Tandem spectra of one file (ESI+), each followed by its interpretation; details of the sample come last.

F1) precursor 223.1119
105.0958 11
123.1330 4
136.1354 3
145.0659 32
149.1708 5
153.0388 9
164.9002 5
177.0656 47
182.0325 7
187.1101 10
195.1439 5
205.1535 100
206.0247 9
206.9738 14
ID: Composition C16H15O+; not identified further. This scan alone may not settle the call. Much of the strong signal is not assigned to this ion. Observed at 9.0 min.

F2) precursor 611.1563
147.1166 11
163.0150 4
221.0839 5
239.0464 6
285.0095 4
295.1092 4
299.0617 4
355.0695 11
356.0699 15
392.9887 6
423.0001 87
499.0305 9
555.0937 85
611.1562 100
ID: Mass differences fit C4H8 to 555.0937. Fragments with one fitting formula: 147.1166 C11H15+. Formula: undetermined. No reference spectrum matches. Observed at 8.2 min.

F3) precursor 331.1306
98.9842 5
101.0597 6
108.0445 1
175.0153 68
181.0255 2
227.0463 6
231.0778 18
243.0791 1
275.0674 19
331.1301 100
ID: Best ion formula, uncertain: C15H24O6P+. Observed at 8.5 min.
Chance of each structure for C15H23O6P [M+H]+: CCCCOP(=O)(OCC1(CO)COC1)Oc1ccccc1 (in silico) 0.15; none of these 0.85
Annotated peaks: 98.9842 = H4O4P+; 101.0597 = C5H9O2+; 175.0153 = C6H8O4P+; 227.0463 = C10H12O4P+; 231.0778 = C10H16O4P+; 275.0674 = C11H16O6P+; 331.1301 = C15H24O6P+ precursor

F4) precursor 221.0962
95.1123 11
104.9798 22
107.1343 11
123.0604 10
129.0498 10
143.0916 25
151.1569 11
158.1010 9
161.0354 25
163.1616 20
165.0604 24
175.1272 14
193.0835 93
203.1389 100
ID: Composition C16H13O+; not identified further. This scan alone may not settle the call. Much of the strong signal is not assigned to this ion. Observed at 8.7 min.

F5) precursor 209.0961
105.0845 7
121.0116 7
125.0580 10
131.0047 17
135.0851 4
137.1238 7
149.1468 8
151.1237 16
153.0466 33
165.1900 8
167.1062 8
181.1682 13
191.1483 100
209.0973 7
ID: Composition C15H13O+; not identified further. This scan alone may not settle the call. Much of the strong signal is not assigned to this ion. Observed at 9.8 min.

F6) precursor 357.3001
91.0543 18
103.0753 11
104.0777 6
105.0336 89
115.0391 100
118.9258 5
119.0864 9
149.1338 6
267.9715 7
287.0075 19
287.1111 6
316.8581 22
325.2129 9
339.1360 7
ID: Composition C21H41O4+; not identified further. This scan alone may not settle the call. Observed at 9.4 min.
Annotated peaks: 91.0543 = C7H7+; 103.0753 = C5H11O2+; 105.0336 = C7H5O+; 115.0391 = C5H7O3+; 119.0864 = C9H11+

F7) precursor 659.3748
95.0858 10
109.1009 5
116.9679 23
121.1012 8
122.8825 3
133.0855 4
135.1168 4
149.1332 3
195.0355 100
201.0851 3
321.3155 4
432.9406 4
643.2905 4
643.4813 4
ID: Fragments with one fitting formula: 121.1012 C9H13+, 95.0858 C7H11+. Formula: undetermined. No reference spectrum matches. Observed at 8.5 min.

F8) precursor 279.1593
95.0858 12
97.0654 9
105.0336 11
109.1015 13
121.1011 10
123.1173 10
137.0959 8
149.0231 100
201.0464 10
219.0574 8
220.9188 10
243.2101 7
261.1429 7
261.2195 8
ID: Tentatively Dibutyl phthalate, CCCCOC(=O)c1ccccc1C(=O)OCCCC or a related isomer (C16H22O4, [M+H]+). Likely class: Benzene and substituted derivatives. Observed at 8.1 min.
Chance of each structure for C16H22O4 [M+H]+: Dibutyl phthalate, CCCCOC(=O)c1ccccc1C(=O)OCCCC 0.09; Octyl hydrogen phthalate, CCCCCCCCOC(=O)c1ccccc1C(=O)O 0.04; Diisobutyl phthalate, CC(C)COC(=O)c1ccccc1C(=O)OCC(C)C 0.03; none of these 0.84
Annotated peaks: 95.0858 = C7H11+; 97.0654 = C6H9O+; 105.0336 = C7H5O+; 109.1015 = C8H13+; 121.1011 = C9H13+; 123.1173 = C9H15+; 137.0959 = C9H13O+; 149.0231 = C8H5O3+

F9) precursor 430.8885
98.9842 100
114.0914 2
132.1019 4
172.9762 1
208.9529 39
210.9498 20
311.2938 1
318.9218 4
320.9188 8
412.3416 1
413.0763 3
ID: Likely inorganic or metal-containing ion. Observed at 8.7 min.

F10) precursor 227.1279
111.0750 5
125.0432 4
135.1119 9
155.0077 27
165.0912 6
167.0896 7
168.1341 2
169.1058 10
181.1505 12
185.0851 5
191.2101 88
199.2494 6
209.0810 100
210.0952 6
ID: Best ion formula, uncertain: C12H19O4+. This scan alone may not settle the call. Much of the strong signal is not assigned to this ion. Observed at 7.9 min.

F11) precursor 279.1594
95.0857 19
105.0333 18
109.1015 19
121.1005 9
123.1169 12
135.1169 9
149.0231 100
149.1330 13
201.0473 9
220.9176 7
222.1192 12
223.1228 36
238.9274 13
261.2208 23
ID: Ion C16H23O4+, likely [M+H]+ of C16H22O4; structure open. Likely class: Benzene and substituted derivatives. Observed at 9.3 min.
Chance of each structure for C16H22O4 [M+H]+: Dibutyl phthalate, CCCCOC(=O)c1ccccc1C(=O)OCCCC 0.07; Diisobutyl phthalate, CC(C)COC(=O)c1ccccc1C(=O)OCC(C)C 0.03; none of these 0.90
Annotated peaks: 95.0857 = C7H11+; 105.0333 = C7H5O+; 109.1015 = C8H13+; 121.1005 = C9H13+; 123.1169 = C9H15+; 135.1169 = C10H15+; 149.0231 = C8H5O3+; 149.1330 = C11H17+

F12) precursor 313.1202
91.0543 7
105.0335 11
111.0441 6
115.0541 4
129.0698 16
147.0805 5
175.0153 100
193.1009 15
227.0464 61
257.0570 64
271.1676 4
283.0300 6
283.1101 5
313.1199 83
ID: Mass differences fit C4H8 to 257.0570. Formula candidates: C15H22O5P+ (84% of fragment height); C16H22ClO4+ (90% of fragment height). Top candidate: [M+H]+ of C15H21O5P. If C15H22O5P+: assigned ions: 283.1101 C14H20O4P+, 257.0570 C11H14O5P+, 227.0464 C10H12O4P+, 175.0153 C6H8O4P+, 147.0805 C10H11O+, 129.0698 C10H9+, 111.0441 C6H7O2+, 105.0335 C7H5O+, 91.0543 C7H7+. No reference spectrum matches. Observed at 9.3 min.

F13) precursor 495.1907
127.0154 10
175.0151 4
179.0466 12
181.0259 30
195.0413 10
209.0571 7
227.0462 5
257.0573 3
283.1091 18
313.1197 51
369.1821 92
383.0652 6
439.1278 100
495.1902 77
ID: Mass differences fit C4H8 to 439.1278. Formula candidates: C21H37O9P2+ (98% of fragment height). Top candidate: [M+H]+ of C21H36O9P2. If C21H37O9P2+: peaks explained: 439.1278 C17H29O9P2+, 383.0652 C13H21O9P2+, 369.1821 C19H30O5P+, 313.1197 C15H22O5P+, 283.1091 C14H20O4P+, 227.0462 C10H12O4P+, 209.0571 C7H14O5P+, 195.0413 C6H12O5P+, 181.0259 C5H10O5P+, 179.0466 C6H12O4P+, 127.0154 C2H8O4P+. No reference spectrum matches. Observed at 8.3 min.

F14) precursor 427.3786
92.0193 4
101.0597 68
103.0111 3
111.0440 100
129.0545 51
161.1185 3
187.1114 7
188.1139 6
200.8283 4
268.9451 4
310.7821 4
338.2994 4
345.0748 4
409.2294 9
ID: Ion C26H51O4+, likely [M+H]+ of C26H50O4; structure open. Observed at 9.2 min.
Chance of each structure for C26H50O4 [M+H]+: bis(8-methylnonyl) hexanedioate, CC(C)CCCCCCCOC(=O)CCCCC(=O)OCCCCCCCC(C)C 0.21; didecyl hexanedioate, CCCCCCCCCCOC(=O)CCCCC(=O)OCCCCCCCCCC 0.08; bis(5-methyl-2-propan-2-ylhexyl) hexanedioate, CC(C)CCC(COC(=O)CCCCC(=O)OCC(CCC(C)C)C(C)C)C(C)C 0.03; none of these 0.68
Annotated peaks: 101.0597 = C5H9O2+; 111.0440 = C6H7O2+; 129.0545 = C6H9O3+

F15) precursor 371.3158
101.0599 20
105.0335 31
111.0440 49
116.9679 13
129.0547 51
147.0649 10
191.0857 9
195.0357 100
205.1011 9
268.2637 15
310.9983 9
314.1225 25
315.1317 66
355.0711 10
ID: Ion C22H43O4+, likely [M+H]+ of C22H42O4; structure open. Observed at 9.3 min.

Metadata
Sample origin: Homo sapiens
MS platform: LTQ Orbitrap Velos
This injection: treatment: mock infection; method: lipidomics LC-MS/MS, positive mode, C18 column, LTQ Orbitrap Velos; strain: Calu-3; extract: MPLEx chloroform/methanol, organic phase (lipids); material: cultured lung cells, lipid extract; time: 7 h
Dataset: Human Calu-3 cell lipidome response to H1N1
